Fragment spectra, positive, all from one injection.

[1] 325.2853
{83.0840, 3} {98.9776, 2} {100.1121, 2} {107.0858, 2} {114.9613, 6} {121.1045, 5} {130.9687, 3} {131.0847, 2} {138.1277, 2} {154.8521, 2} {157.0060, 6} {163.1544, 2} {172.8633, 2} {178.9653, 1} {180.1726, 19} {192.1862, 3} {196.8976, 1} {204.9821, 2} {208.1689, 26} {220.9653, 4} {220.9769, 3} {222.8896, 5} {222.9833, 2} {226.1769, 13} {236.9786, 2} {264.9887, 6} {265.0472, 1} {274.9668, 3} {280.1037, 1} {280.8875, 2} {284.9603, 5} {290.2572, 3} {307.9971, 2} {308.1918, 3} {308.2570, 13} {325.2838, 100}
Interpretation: Ion C19H37N2O2+, likely [M+H]+ of C19H36N2O2; structure open. Observed at 2.3 min.

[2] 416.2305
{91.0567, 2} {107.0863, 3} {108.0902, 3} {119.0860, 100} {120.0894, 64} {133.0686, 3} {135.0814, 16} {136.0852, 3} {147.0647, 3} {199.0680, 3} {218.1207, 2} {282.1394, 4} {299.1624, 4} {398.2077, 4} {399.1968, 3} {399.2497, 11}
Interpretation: Fragments with one fitting formula: 135.0814 C9H11O+, 119.0860 C9H11+. Observed at 0.7 min.

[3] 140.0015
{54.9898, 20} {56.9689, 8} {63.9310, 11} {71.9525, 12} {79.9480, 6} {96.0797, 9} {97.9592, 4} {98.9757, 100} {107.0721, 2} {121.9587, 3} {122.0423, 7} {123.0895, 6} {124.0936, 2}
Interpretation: Reads as inorganic or metal-containing ion. Observed at 5.0 min.

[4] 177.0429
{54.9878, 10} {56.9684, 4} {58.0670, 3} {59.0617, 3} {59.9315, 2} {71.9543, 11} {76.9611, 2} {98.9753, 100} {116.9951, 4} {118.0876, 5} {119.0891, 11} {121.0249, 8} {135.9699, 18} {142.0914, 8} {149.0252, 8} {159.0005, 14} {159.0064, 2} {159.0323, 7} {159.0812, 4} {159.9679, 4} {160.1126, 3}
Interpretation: Reads as metal adduct ion. Observed at 2.5 min.

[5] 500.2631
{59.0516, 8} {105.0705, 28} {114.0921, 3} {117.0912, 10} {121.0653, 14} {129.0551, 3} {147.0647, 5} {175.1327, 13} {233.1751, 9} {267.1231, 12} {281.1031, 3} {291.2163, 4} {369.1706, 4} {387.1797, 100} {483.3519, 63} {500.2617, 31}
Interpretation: Fragments with one fitting formula: 121.0653 C8H9O+, 105.0705 C8H9+. Observed at 0.5 min.

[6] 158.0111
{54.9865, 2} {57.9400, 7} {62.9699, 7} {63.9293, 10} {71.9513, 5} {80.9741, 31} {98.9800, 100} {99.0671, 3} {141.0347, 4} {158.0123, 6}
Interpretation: Reads as inorganic or metal-containing ion. Observed at 4.8 min.

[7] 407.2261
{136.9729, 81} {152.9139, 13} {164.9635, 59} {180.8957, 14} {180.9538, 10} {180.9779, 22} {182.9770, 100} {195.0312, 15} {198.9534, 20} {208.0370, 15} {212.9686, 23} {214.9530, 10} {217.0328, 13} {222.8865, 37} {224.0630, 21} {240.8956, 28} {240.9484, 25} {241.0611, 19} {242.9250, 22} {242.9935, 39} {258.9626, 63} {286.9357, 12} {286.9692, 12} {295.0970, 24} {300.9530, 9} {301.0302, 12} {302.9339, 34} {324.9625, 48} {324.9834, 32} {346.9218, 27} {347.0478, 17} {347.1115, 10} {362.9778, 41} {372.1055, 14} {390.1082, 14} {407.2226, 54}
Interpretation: Best ion formula, uncertain: C20H39O4S2+. Observed at 4.1 min.

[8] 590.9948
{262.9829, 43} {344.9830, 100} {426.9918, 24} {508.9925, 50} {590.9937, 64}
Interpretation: Reads as inorganic or metal-containing ion. Observed at 0.4 min.

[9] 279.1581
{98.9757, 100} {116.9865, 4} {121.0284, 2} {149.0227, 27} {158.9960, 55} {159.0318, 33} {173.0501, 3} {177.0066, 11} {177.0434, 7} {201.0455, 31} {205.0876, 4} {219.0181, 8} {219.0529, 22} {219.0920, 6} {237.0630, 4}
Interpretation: Probably not a sample metabolite as such: calcium adduct ion, CaC10H27N2O4+. Observed at 6.4 min.

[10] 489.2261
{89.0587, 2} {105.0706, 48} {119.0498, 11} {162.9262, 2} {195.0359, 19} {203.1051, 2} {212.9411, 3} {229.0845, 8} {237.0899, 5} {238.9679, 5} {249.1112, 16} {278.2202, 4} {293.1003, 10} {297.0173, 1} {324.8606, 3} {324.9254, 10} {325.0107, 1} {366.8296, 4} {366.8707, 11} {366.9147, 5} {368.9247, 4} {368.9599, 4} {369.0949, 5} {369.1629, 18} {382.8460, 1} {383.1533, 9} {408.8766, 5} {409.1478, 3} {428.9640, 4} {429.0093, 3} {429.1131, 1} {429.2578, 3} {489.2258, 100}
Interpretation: Fragments with one fitting formula: 105.0706 C8H9+, 89.0587 C4H9O2+. Observed at 1.5 min.

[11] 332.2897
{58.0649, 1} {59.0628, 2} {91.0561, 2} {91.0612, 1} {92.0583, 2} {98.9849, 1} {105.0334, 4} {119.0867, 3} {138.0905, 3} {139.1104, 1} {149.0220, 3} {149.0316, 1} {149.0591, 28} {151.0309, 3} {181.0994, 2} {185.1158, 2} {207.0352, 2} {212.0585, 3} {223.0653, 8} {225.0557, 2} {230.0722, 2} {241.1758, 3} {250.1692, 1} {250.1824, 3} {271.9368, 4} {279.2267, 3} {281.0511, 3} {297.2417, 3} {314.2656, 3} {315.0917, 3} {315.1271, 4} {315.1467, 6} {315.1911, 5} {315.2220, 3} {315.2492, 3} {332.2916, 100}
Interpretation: Best ion formula, uncertain: C20H39NNaO+. Another ion of the same compound would help confirm this. Observed at 3.7 min.

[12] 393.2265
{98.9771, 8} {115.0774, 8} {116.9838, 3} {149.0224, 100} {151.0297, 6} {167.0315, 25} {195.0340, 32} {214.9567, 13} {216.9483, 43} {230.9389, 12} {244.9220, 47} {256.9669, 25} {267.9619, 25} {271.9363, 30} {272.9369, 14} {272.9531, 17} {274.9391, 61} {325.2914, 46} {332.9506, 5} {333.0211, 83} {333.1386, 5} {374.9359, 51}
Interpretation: Best ion formula, uncertain: C22H33O6+. Much of the strong signal is not assigned to this ion. Observed at 1.4 min.

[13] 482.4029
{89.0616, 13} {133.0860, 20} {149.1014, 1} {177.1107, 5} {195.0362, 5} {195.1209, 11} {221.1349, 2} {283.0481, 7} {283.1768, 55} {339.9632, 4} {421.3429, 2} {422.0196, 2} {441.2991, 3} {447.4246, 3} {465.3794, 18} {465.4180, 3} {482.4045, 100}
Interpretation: Best ion formula, uncertain: C25H56NO7+. This spectrum alone may not be enough to confirm it. Observed at 6.4 min.
Fragment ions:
  283.1768 = C12H27O7+
  465.3794 = C25H53O7+
  482.4045 = precursor
Chance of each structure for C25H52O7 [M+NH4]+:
  CCCCCCCCCCCCCOCCOCCOCCOCCOCCOCCO (0.14)
  CCCCCCCCCCCC(C)OCCOCCOCCOCCOCCOCCO (in silico) (0.05)
  something else (0.81)

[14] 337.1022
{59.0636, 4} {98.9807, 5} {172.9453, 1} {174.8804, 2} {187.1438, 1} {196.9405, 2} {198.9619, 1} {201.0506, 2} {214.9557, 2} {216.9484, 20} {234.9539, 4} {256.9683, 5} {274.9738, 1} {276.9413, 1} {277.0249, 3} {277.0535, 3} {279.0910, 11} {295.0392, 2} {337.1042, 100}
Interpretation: Best ion formula, uncertain: C18H18NaO5+. Another ion of the same compound would help confirm this. Observed at 0.7 min.

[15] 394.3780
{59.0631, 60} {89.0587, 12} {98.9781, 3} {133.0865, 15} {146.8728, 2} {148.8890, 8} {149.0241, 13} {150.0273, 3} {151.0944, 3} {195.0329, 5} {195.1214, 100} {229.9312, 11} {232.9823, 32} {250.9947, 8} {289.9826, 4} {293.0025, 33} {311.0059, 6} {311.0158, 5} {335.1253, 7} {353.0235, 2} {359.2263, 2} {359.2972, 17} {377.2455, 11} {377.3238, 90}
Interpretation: Fragments with one fitting formula: 133.0865 C6H13O3+, 89.0587 C4H9O2+. Observed at 4.4 min.

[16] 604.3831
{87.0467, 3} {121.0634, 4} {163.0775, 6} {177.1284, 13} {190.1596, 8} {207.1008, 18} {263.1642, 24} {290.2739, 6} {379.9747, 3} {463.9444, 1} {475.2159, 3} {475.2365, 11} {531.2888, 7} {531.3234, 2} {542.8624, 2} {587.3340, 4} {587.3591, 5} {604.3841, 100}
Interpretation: Best ion formula, uncertain: C34H54NO8+. This spectrum alone may not be enough to confirm it. Observed at 0.7 min.
Fragment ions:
  177.1284 = C12H17O+
  190.1596 = C13H20N+
  207.1008 = C12H15O3+
  263.1642 = C16H23O3+
  587.3591 = C34H51O8+
  604.3841 = precursor

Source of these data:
This injection: method: positive ion mode; material: lipid standards; run type: standard
Data set: Metabolomics Workbench ST000667 - GNPS - Diabetic Microvascular Plasma/Tissue Comparison
Tags: Metabolomics Workbench, ST000667, MS analysis
